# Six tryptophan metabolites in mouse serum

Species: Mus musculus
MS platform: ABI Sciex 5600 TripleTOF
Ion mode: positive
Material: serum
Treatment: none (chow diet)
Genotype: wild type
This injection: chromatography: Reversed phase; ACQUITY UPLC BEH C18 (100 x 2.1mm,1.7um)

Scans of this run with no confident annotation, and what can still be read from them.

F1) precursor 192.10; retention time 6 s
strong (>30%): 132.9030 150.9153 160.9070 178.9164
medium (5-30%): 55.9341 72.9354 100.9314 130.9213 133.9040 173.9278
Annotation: Likely inorganic or metal-containing ion.

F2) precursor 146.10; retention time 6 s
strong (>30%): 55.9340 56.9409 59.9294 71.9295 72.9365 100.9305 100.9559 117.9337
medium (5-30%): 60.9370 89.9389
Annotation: Likely inorganic or metal-containing ion.

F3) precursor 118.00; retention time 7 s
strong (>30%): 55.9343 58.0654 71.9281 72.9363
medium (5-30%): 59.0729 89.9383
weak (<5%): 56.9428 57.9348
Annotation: Likely inorganic or metal-containing ion.

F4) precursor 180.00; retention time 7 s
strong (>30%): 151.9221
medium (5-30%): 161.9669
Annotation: Likely inorganic or metal-containing ion. A better scan would help confirm this.

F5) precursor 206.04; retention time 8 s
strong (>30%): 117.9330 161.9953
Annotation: Likely inorganic or metal-containing ion. A better scan would help confirm this.

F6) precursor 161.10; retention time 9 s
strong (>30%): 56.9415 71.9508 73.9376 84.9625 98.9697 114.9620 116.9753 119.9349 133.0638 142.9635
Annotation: Likely inorganic or metal-containing ion.

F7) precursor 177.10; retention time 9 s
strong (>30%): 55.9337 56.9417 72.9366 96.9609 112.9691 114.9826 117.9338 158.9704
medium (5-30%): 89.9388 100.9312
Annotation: Likely inorganic or metal-containing ion. The spectrum may be mixed.

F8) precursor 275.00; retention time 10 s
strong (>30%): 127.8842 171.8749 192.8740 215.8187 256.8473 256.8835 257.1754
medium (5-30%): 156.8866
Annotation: Likely inorganic or metal-containing ion. A better scan would help confirm this.

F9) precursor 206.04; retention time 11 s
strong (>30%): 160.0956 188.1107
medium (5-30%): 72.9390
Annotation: Likely inorganic or metal-containing ion. A better scan would help confirm this.

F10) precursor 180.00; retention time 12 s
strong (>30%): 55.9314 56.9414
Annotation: Likely inorganic or metal-containing ion. A better scan would help confirm this.

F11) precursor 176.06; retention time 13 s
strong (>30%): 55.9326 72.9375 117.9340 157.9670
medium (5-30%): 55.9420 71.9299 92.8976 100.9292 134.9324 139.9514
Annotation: Likely inorganic or metal-containing ion.

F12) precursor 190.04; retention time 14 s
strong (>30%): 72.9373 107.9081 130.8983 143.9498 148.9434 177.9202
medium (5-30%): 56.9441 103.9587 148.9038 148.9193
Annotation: Likely inorganic or metal-containing ion. A better scan would help confirm this.

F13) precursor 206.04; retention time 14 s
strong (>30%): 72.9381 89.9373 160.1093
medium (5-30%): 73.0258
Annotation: Likely inorganic or metal-containing ion. A better scan would help confirm this.

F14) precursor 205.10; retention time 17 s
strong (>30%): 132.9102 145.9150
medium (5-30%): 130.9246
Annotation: Likely inorganic or metal-containing ion. A better scan would help confirm this. The spectrum may be mixed.

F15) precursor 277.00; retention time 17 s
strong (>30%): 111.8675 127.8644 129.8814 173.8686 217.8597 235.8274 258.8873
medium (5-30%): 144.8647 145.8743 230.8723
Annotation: Likely inorganic or metal-containing ion.

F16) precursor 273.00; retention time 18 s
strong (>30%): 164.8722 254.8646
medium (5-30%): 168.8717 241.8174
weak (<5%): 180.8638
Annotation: Likely inorganic or metal-containing ion. A better scan would help confirm this.

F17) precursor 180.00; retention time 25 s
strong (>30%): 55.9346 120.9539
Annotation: Likely inorganic or metal-containing ion. A better scan would help confirm this.

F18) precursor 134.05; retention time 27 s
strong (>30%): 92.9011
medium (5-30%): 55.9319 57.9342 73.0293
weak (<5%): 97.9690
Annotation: Likely inorganic or metal-containing ion.

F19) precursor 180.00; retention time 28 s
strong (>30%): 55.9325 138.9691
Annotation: Likely inorganic or metal-containing ion. A better scan would help confirm this.

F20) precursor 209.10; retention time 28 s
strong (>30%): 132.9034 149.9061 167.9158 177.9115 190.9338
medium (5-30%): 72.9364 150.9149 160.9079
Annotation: Likely inorganic or metal-containing ion.

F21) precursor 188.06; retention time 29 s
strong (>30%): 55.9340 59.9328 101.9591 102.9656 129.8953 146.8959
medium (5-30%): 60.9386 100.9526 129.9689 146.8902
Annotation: Likely inorganic or metal-containing ion.

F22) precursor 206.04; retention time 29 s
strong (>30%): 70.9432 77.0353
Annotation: Likely inorganic or metal-containing ion. A better scan would help confirm this.

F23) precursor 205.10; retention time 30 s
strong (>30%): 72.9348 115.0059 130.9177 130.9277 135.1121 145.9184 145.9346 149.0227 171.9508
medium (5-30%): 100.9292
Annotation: Likely inorganic or metal-containing ion. A better scan would help confirm this.

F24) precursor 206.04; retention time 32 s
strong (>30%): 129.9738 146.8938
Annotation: Likely inorganic or metal-containing ion. A better scan would help confirm this.

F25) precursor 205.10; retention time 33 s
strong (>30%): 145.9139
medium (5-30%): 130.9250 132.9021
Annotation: Likely inorganic or metal-containing ion. A better scan would help confirm this.

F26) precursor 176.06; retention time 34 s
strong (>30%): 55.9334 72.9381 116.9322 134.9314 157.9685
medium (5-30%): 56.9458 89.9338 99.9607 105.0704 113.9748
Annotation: Likely inorganic or metal-containing ion. A better scan would help confirm this.

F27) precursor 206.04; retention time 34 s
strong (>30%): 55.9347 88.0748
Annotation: Likely inorganic or metal-containing ion. A better scan would help confirm this.

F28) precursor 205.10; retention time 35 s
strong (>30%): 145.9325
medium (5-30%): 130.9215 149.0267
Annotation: Likely inorganic or metal-containing ion. A better scan would help confirm this. The spectrum may be mixed.

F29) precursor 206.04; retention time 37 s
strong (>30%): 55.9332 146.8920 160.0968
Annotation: Likely inorganic or metal-containing ion. A better scan would help confirm this.

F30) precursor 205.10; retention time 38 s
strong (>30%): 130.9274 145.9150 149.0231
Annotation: Likely inorganic or metal-containing ion. A better scan would help confirm this. The spectrum may be mixed.

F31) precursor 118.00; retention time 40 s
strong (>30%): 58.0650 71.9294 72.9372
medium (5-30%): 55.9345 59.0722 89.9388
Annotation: Likely inorganic or metal-containing ion.

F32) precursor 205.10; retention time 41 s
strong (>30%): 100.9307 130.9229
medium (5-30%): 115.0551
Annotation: Likely inorganic or metal-containing ion. A better scan would help confirm this.

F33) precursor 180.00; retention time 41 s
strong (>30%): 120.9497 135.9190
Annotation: Likely inorganic or metal-containing ion. A better scan would help confirm this.

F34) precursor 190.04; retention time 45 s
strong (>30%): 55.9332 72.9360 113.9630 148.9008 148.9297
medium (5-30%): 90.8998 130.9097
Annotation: Likely inorganic or metal-containing ion.
